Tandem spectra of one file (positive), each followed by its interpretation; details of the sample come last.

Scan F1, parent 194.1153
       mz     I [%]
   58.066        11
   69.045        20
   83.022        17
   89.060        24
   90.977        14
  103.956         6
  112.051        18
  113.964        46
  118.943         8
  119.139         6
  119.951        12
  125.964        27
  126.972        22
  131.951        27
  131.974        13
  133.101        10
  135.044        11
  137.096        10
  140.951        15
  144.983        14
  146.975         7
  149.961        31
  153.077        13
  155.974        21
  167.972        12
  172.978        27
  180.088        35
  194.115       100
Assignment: Likely inorganic or metal-containing ion. This scan alone may not settle the call. Confidence 0.78. RT 2.9 min.

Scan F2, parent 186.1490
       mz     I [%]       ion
   55.055         7   C4H7+
   67.055        42   C5H7+
   71.050        16  C4H7O+
   81.071       100   C6H9+
   82.074         5
   83.086         7  C6H11+
   84.960        34
   85.065        34  C5H9O+
   91.055        11   C7H7+
   98.987         5
  102.971         6
  107.086         7  C8H11+
  109.065         4  C7H9O+
  109.102        10  C8H13+
  116.952         5
  116.997        11
  119.976         6
  123.117        30  C9H15+
  125.096         7 C8H13O+
  133.101        30 C10H13+
  135.008         9
  144.992         7
  151.112        16 C10H15O+
  163.003        15
  163.940         8
  169.122        16 C10H17O2+
  170.118         4
  186.149         5 C10H20NO2+ (precursor)
Assignment: Likely formula C10H16O2 ([M+NH4]+, ion C10H20NO2+). Confidence 0.78. RT 2.9 min.

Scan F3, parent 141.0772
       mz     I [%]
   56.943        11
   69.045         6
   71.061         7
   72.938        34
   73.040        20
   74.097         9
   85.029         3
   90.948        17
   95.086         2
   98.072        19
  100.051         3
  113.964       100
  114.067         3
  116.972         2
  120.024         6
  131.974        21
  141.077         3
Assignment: Ion formula probably C5H9N4O+. Some main peaks are unassigned, so the spectrum may be mixed. RT 3.0 min.

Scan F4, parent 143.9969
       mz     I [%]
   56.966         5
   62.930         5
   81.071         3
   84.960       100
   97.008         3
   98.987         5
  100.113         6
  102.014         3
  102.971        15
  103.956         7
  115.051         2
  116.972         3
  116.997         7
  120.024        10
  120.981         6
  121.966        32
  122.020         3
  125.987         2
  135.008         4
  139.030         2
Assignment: Likely inorganic or metal-containing ion. Confidence 0.80. RT 3.0 min.

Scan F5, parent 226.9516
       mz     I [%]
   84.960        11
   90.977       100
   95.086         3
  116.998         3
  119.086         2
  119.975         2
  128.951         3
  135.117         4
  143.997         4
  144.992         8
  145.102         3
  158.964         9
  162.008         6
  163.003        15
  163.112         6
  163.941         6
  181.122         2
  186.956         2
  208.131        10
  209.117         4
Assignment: Likely inorganic or metal-containing ion. Confidence 0.80. RT 3.0 min.

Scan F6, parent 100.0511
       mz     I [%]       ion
   55.055         3
   56.014         5 C2H2NO+
   56.966         6
   57.046        24 C2H5N2+
   59.061        36
   60.045        33 C2H6NO+
   61.040         4
   72.045         2
   72.056         4
   73.040       100 C2H5N2O+
   74.044         3
   79.019         3
   83.025         9 C3H3N2O+
  100.051        72 C3H6N3O+ (precursor)
Assignment: Ion formula probably C3H6N3O+. The call may need more than this one scan. Confidence 0.74. RT 3.0 min.
Chance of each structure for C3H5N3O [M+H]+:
  0.11 cyanomethylurea, N#CCNC(N)=O
  0.04 5-amino-1H-imidazol-4-ol, Nc1[nH]cnc1O
  0.04 N=C1OC(=N)C1N (in silico)
  0.03 4-amino-1,3-dihydroimidazol-2-one, Nc1c[nH]c(=O)[nH]1
  0.03 2,5-dihydro-1H-1,3,5-triazin-6-one, O=C1NC=NCN1
  0.75 none of these

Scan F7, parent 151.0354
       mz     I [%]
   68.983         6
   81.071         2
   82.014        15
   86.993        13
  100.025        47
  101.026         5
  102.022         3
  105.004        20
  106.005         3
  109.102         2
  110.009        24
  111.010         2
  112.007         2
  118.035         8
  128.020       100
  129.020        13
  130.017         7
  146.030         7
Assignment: Reads as magnesium adduct ion (MgC5H7N2O2+). Confidence 0.79. RT 3.0 min.

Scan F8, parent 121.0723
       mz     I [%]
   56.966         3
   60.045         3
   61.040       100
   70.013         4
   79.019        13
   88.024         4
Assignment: Ion formula probably C2H9N4O2+. Confidence 0.90. RT 3.0 min.

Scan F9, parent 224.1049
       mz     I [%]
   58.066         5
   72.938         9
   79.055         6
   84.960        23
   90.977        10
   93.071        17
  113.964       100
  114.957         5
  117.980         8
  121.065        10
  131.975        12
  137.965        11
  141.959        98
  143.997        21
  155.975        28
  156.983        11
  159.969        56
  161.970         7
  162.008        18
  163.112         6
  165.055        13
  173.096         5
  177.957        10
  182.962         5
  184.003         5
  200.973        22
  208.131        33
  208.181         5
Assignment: By mass alone: 163.112 C11H15O+, 121.065 C8H9O+, 93.071 C7H9+, 79.055 C6H7+. RT 3.1 min.

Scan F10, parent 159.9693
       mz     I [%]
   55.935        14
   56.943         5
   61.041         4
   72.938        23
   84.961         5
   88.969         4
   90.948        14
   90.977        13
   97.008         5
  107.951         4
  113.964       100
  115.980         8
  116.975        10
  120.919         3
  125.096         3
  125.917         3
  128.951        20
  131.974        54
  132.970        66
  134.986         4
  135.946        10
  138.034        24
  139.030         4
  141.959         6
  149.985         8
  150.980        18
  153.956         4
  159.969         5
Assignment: Likely inorganic or metal-containing ion. Confidence 0.80. RT 3.1 min.

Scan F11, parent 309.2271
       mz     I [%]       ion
   57.034         8  C3H5O+
   59.050       100  C3H7O+
   70.894         6
   70.985         5
   80.949         5
   86.951         5
   90.921         5
   90.977         7
   91.889         7
  117.091        14 C6H13O2+
  140.068        14
  164.921        14
  253.912         6
  280.785         7
  305.986         6
Assignment: Tentatively PPG (5), CC(O)COC(C)COC(C)COC(C)COC(C)CO (C15H32O6, [M+H]+). Confidence 0.63. RT 3.1 min.
Chance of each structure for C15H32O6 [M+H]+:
  0.63 PPG (5), CC(O)COC(C)COC(C)COC(C)COC(C)CO
  0.05 CC(O)COCC(C)OC(C)COCC(C)OC(C)CO
  0.32 none of these

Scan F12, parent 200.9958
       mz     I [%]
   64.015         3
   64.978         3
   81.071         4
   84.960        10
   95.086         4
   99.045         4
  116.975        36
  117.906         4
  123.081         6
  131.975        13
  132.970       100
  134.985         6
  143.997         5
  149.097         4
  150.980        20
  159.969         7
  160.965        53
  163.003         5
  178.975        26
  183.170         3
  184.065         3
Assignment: Likely inorganic or metal-containing ion. Confidence 0.80. RT 3.1 min.

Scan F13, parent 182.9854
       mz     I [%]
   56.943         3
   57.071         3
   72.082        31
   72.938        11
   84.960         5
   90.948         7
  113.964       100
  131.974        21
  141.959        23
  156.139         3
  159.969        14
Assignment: Reads as iron adduct ion (FeC5H7N2O2+). Confidence 0.82. RT 3.2 min.

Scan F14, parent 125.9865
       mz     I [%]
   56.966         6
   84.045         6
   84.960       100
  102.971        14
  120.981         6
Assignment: Reads as calcium adduct ion (CaC3H4NO2+). Confidence 0.65. RT 3.2 min.

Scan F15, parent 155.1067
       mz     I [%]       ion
   51.941         3
   55.055        12   C4H7+
   57.034         4
   57.071         3
   58.066         3
   67.055       100   C5H7+
   68.058         5
   72.081         4
   72.938        19
   81.070        12   C6H9+
   83.086         4  C6H11+
   85.946         4
   90.948         5
   91.055         6   C7H7+
   93.070         5   C7H9+
   95.086         8  C7H11+
   97.065         8  C6H9O+
  107.086         3
  109.102        35  C8H13+
  110.105         4
  113.964        44
  126.956         3
  131.951         5
  131.974        10
  137.096         3
  149.961         3
  150.969         4
  155.107         3 C9H15O2+ (precursor)
Assignment: Likely formula C9H14O2 ([M+H]+, ion C9H15O2+). Confidence 0.90. RT 3.2 min.

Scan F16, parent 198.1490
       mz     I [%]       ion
   62.982        19
   67.055        27   C5H7+
   69.071        31   C5H9+
   71.050        14  C4H7O+
   74.097        16 C4H12N+
   79.055        22   C6H7+
   81.071        26   C6H9+
   88.969        14
   93.070        29   C7H9+
   95.086        15  C7H11+
   97.065        19  C6H9O+
  106.992        25
  107.086        26  C8H11+
  109.102        15  C8H13+
  121.101        16  C9H13+
  125.003        35
  128.951        63
  135.117       100 C10H15+
  135.945        21
  145.101        13 C11H13+
  146.961        22
  152.143        32 C10H18N+
  153.128        21 C10H17O+
  158.003        31
  158.961        24
  163.112        12 C11H15O+
  181.122        16 C11H17O2+
  198.149        31 C11H20NO2+ (precursor)
Assignment: Ion formula probably C11H20NO2+. Confidence 0.72. RT 3.2 min.

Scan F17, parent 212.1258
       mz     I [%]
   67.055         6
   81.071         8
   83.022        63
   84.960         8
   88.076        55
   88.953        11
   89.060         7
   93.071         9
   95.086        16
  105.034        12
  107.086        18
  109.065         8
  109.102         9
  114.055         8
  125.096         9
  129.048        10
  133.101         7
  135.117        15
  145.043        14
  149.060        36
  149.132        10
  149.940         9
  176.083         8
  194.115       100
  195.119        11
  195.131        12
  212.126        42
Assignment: Ion formula probably C9H19NNaO3+. This ion alone may not settle the call. RT 3.2 min.

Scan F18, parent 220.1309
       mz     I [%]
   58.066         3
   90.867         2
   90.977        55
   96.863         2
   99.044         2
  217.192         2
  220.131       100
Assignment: Likely inorganic or metal-containing ion. This scan alone may not settle the call. Confidence 0.78. RT 3.2 min.

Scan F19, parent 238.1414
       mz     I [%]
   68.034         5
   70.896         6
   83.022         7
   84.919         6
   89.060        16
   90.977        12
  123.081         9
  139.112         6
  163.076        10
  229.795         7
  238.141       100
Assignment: The ion is C11H21NNaO3+. This ion alone may not settle the call. RT 3.2 min.

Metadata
Instrument: Q Exactive
Study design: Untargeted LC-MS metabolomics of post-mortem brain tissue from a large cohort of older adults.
Sample metadata: run type: blank
Project: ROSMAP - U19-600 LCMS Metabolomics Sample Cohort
Keywords: brain
Accession: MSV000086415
